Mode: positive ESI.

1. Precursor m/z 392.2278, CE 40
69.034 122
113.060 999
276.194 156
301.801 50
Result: Tentatively C=C(C)C(=O)OCCOCCOCCOCCOCCOC(=O)C(=C)C or a related isomer (C18H30O8, [M+NH4]+). (p = 0.52) The spectrum may be mixed. tR 2.0 min.
Assigned peaks: 69.034: C4H5O+; 113.060: C6H9O2+
Candidates for C18H30O8 [M+NH4]+, with the chance of each: C=C(C)C(=O)OCCOCCOCCOCCOCCOC(=O)C(=C)C (0.37); something else (0.63)

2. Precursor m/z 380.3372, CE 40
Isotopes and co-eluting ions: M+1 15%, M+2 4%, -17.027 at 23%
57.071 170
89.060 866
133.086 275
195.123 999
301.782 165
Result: Tentatively 3,6,9,12-Tetraoxatetracosan-1-ol, CCCCCCCCCCCCOCCOCCOCCOCCO or a related isomer (C20H42O5, [M+NH4]+). Likely class: Organooxygen compounds. (p = 0.68). tR 1.9 min.
Assigned peaks: 57.071: C4H9+; 195.123: C8H19O5+
Candidates for C20H42O5 [M+NH4]+, with the chance of each: 3,6,9,12-Tetraoxatetracosan-1-ol, CCCCCCCCCCCCOCCOCCOCCOCCO (0.68); 2-[2-[2-(2-dodecan-2-yloxyethoxy)ethoxy]ethoxy]ethanol, CCCCCCCCCCC(C)OCCOCCOCCOCCO (0.09); 2-[2-[2-(2-dodecan-3-yloxyethoxy)ethoxy]ethoxy]ethanol, CCCCCCCCCC(CC)OCCOCCOCCOCCO (0.06); something else (0.17)

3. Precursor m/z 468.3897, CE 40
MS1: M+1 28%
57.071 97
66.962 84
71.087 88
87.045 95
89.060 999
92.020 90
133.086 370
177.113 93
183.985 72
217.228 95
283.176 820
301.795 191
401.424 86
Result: Ion C24H54NO7+, likely [M+NH4]+ of C24H50O7; structure open. A better scan would help confirm this. (p = 0.72). tR 1.9 min.
Assigned peaks: 57.071: C4H9+; 71.087: C5H11+; 87.045: C4H7O2+
Candidates for C24H50O7 [M+NH4]+, with the chance of each: Hexaethylene glycol monododecyl ether, CCCCCCCCCCCCOCCOCCOCCOCCOCCOCCO (0.10); CCCCCCCCCCC(C)OCCOCCOCCOCCOCCOCCO (in silico) (0.07); CC(C)CC(C)CC(CC(C)C)OCCOCCOCCOCCOCCOCCO (0.03); something else (0.80)

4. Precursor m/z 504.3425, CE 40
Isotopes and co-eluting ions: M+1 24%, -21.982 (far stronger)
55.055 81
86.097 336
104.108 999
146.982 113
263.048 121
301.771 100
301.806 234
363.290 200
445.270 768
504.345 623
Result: Tentatively the lipid LPC O-16:0 (C24H52NO6P, [M+Na]+). (p = 0.56). tR 1.8 min.
Assigned peaks: 55.055: C4H7+; 86.097: C5H12N+; 104.108: C5H14NO+; 146.982: C2H5NaO4P+; 504.345: C24H52NNaO6P+ (precursor)

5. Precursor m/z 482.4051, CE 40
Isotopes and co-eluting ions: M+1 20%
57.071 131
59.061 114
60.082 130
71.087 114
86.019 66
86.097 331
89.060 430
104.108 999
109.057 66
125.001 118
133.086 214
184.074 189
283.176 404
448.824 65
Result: Best ion formula, uncertain: C25H56NO7+. (p = 0.75). tR 2.0 min.
Assigned peaks: 57.071: C4H9+; 71.087: C5H11+

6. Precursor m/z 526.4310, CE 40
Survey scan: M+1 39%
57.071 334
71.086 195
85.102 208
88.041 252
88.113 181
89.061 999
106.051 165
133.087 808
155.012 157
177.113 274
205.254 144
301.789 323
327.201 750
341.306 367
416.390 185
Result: Best ion formula, uncertain: C27H60NO8+. (p = 0.80). tR 1.9 min.
Assigned peaks: 57.071: C4H9+; 71.086: C5H11+; 85.102: C6H13+

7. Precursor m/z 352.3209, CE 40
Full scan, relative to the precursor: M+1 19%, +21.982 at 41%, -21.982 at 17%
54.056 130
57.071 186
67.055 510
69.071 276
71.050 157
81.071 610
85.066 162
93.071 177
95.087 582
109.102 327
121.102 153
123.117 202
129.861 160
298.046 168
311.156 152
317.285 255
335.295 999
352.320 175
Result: Composition C22H42NO2+; not identified further. Likely class: Fatty Acyls. (p = 1.00). tR 1.9 min.
Assigned peaks: 57.071: C4H9+; 67.055: C5H7+; 69.071: C5H9+; 71.050: C4H7O+; 81.071: C6H9+; 85.066: C5H9O+; 93.071: C7H9+; 95.087: C7H11+; 109.102: C8H13+; 121.102: C9H13+; 123.117: C9H15+; 317.285: C22H37O+; 352.320: C22H42NO2+ (precursor)

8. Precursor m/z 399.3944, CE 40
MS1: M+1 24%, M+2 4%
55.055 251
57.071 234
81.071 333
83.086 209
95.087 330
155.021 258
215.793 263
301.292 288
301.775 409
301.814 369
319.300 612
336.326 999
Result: Low-mass fragments fit 95.087 C7H11+, 83.086 C6H11+, 81.071 C6H9+, 55.055 C4H7+. No confident formula. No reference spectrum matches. tR 1.8 min.

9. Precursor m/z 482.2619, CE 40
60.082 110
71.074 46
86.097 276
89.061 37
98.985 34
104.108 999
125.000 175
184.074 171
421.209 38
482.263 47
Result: Low-mass fragments fit 104.108 C5H14NO+, 86.097 C5H12N+, 60.082 C3H10N+. Commonly read as 104.108 (choline), though other structures fit. Tentative formulas, best first: C25H37N3NaO5+ (87% of fragment height). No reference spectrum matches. The spectrum may be mixed. tR 1.8 min.

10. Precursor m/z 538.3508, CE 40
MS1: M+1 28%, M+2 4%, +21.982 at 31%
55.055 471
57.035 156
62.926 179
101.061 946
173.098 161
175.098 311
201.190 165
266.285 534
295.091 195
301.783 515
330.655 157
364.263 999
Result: Tentatively the lipid PE O-21:1;O (C26H52NO8P, [M+H]+). (p = 0.76). tR 1.9 min.
Assigned peaks: 55.055: C4H7+; 57.035: C3H5O+; 101.061: C5H9O2+; 173.098: C12H13O+; 175.098: C8H15O4+; 266.285: C18H36N+; 364.263: C18H39NO4P+

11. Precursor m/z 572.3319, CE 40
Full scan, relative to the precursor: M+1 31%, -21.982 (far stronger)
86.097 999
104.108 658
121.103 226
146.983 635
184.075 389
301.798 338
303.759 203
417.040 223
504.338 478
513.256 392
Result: Probably PC 19:1, C27H52NO8P, as [M+Na]+. (p = 0.83). tR 1.8 min.
Assigned peaks: 86.097: C5H12N+; 104.108: C5H14NO+; 121.103: C9H13+; 146.983: C2H5NaO4P+

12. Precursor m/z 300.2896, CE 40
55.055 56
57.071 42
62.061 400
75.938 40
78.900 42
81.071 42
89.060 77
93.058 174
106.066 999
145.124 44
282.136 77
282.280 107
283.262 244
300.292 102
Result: Composition C18H38NO2+; not identified further. The spectrum may be mixed. tR 1.9 min.

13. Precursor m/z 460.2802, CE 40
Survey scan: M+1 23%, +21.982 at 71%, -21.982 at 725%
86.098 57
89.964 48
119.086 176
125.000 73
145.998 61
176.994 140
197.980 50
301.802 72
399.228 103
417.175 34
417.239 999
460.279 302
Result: Composition C21H44NNaO6P+; not identified further. tR 1.8 min.

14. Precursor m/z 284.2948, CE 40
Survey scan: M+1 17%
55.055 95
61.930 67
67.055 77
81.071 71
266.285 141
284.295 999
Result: Composition C18H38NO+; not identified further. (p = 1.00). tR 1.9 min.
Assigned peaks: 55.055: C4H7+; 67.055: C5H7+; 81.071: C6H9+; 284.295: C18H38NO+ (precursor)

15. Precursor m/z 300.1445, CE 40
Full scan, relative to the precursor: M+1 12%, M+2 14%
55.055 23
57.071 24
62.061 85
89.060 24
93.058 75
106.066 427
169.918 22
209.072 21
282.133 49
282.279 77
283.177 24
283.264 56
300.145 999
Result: Best ion formula, uncertain: C14H22NO6+. This spectrum alone may not be enough to confirm it. (p = 0.82). tR 1.9 min.
Assigned peaks: 55.055: C4H7+; 57.071: C4H9+; 62.061: C2H8NO+; 89.060: C4H9O2+; 93.058: C6H7N+•; 106.066: C7H8N+; 300.145: C14H22NO6+ (precursor)

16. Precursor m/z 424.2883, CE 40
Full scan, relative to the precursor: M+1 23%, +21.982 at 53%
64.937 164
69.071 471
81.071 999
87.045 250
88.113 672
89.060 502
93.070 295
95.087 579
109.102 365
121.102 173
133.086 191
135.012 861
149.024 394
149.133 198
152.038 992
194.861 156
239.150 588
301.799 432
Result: Low-mass fragments fit 121.102 C9H13+, 109.102 C8H13+, 95.087 C7H11+, 93.070 C7H9+, 89.060 C4H9O2+, 88.113 C5H14N+, 87.045 C4H7O2+, 81.071 C6H9+, 69.071 C5H9+. Commonly read as 89.060 (polyethylene glycol unit), though other structures fit. No confident formula. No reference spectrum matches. tR 1.9 min.

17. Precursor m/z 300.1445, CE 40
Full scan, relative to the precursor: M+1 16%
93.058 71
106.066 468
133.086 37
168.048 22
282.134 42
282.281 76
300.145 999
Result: Tentative formulas, best first: C14H22NO6+ (54% of fragment height). If right, neutral C14H21NO6, [M+H]+. If C14H22NO6+: fragments: 133.086 C6H13O3+, 106.066 C7H8N+. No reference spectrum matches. tR 1.8 min.

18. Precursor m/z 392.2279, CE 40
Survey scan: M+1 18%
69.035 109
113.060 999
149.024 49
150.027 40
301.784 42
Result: [M+NH4]+ of C18H30O8; best candidate, uncertain: C=C(C)C(=O)OCCOCCOCCOCCOCCOC(=O)C(=C)C. (p = 0.68). tR 1.9 min.
Assigned peaks: 69.035: C4H5O+; 113.060: C6H9O2+; 149.024: C8H5O3+
Candidates for C18H30O8 [M+NH4]+, with the chance of each: C=C(C)C(=O)OCCOCCOCCOCCOCCOC(=O)C(=C)C (0.68); something else (0.32)

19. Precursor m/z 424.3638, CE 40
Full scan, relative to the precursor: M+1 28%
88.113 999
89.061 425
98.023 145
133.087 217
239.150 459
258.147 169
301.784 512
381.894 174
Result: Best ion formula, uncertain: C22H50NO6+. Likely class: Organooxygen compounds. (p = 0.87). tR 1.8 min.
Assigned peaks: 239.150: C10H23O6+

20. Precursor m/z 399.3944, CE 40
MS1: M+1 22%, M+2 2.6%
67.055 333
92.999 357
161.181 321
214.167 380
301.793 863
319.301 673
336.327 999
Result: Best ion formula, uncertain: C24H51N2O2+. A better scan would help confirm this. Some main peaks are unassigned, so the spectrum may be mixed. tR 1.9 min.

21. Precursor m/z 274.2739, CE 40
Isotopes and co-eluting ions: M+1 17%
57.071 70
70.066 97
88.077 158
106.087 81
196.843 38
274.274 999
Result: Tentatively Lauryldiethanolamine, CCCCCCCCCCCCN(CCO)CCO or a related isomer (C16H35NO2, [M+H]+). (p = 0.52). tR 1.9 min.
Assigned peaks: 57.071: C4H9+; 70.066: C4H8N+; 88.077: C4H10NO+; 106.087: C4H12NO2+; 274.274: C16H36NO2+ (precursor)
Candidates, with the chance of each: Palmitic acid, CCCCCCCCCCCCCCCC(=O)O as [M+NH4]+ (0.30); Lauryldiethanolamine, CCCCCCCCCCCCN(CCO)CCO as [M+H]+ (0.30); something else (0.40)

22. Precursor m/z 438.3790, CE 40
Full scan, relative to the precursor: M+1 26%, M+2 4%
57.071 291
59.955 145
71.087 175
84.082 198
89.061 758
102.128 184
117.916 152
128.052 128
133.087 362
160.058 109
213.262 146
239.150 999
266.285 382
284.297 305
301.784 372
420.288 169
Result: Ion C23H52NO6+, likely [M+NH4]+ of C23H48O6; structure open. Likely class: Organooxygen compounds. (p = 0.82). tR 1.9 min.
Assigned peaks: 57.071: C4H9+; 71.087: C5H11+; 239.150: C10H23O6+
Candidates for C23H48O6 [M+NH4]+, with the chance of each: CCCCCCCCCCCC(C)OCCOCCOCCOCCOCCO (in silico) (0.12); 2-[2-[2-[2-(2-tridecoxyethoxy)ethoxy]ethoxy]ethoxy]ethanol, CCCCCCCCCCCCCOCCOCCOCCOCCOCCO (0.11); something else (0.77)

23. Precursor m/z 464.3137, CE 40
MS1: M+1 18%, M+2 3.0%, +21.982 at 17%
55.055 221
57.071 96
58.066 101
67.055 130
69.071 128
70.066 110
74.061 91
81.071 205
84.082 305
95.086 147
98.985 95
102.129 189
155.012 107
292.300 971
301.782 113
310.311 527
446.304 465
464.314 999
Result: Ion C23H47NO6P+, likely [M+H]+ of C23H46NO6P; structure open. Likely class: Glycerophospholipids. (p = 0.93). tR 1.9 min.
Assigned peaks: 55.055: C4H7+; 57.071: C4H9+; 58.066: C3H8N+; 67.055: C5H7+; 69.071: C5H9+; 70.066: C4H8N+; 74.061: C3H8NO+; 81.071: C6H9+; 84.082: C5H10N+; 95.086: C7H11+; 98.985: H4O4P+; 102.129: C6H16N+; 155.012: C3H8O5P+; 446.304: C23H45NO5P+; 464.314: C23H47NO6P+ (precursor)
Candidates for C23H46NO6P [M+H]+, with the chance of each: CCCCCC=CCC=CCCCCCCCCNCCOP(=O)(O)OCC(O)CO (in silico) (0.13); something else (0.87)

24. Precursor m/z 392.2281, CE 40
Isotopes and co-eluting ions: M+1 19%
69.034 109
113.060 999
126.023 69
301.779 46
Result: Tentatively C=C(C)C(=O)OCCOCCOCCOCCOCCOC(=O)C(=C)C or a related isomer (C18H30O8, [M+NH4]+). (p = 0.52). tR 1.8 min.
Assigned peaks: 69.034: C4H5O+; 113.060: C6H9O2+
Candidates for C18H30O8 [M+NH4]+, with the chance of each: C=C(C)C(=O)OCCOCCOCCOCCOCCOC(=O)C(=C)C (0.37); something else (0.63)

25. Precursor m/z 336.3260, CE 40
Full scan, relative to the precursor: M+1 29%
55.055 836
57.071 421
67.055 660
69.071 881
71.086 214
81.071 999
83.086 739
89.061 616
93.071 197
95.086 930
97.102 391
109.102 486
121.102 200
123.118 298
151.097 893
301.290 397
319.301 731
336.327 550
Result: Tentatively the lipid FA 22:2 amide (C22H41NO, [M+H]+). (p = 0.88). tR 1.9 min.
Assigned peaks: 55.055: C4H7+; 57.071: C4H9+; 67.055: C5H7+; 69.071: C5H9+; 71.086: C5H11+; 81.071: C6H9+; 83.086: C6H11+; 93.071: C7H9+; 95.086: C7H11+; 97.102: C7H13+; 109.102: C8H13+; 121.102: C9H13+; 123.118: C9H15+; 301.290: C22H37+; 319.301: C22H39O+; 336.327: C22H42NO+ (precursor)

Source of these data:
Species: Homo sapiens; Rickettsia parkeri
MS platform: Thermo Q Exactive HF hybrid Orbitrap
Sample metadata: time: 4 days; strain: A549; treatment: Rickettsia parkeri infection; material: A549 cells
Title: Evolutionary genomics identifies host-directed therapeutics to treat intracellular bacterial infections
